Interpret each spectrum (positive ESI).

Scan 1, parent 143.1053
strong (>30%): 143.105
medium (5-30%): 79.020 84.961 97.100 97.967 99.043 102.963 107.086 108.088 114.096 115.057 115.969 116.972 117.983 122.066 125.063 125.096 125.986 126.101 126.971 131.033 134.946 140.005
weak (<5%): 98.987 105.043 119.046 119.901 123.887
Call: Best ion formula, uncertain: C8H15O2+. Retention 89 s.

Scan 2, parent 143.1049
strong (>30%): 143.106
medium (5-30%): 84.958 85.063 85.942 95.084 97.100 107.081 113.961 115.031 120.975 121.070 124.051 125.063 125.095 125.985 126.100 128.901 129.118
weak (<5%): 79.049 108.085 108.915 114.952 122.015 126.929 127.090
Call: Best ion formula, uncertain: C8H15O2+. A better scan would help confirm this. Retention 88 s.

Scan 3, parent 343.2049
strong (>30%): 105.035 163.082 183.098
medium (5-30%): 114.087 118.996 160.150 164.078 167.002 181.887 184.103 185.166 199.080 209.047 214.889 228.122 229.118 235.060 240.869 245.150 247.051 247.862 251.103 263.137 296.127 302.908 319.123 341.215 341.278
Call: Best ion formula, uncertain: C16H32NaO6+. This spectrum alone may not be enough to confirm it. Much of the strong signal is not assigned to this ion. Retention 90 s.

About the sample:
Organism or sample type: Homo sapiens
Mass spectrometer: maXis
Study design: Molecular traces left on hands and phones were sampled from volunteers, repeated 4 months after a first collection. The study asks how stable personal skin and lifestyle chemistry is on hands and phones over time.
This injection: material: hand skin swab; extract: ethanol-water (1:1); time: 4 months after first collection (Time2); method: maXis Impact, ESI positive
Study: Trace detection 10 volunteers 4 months later Time2
Repository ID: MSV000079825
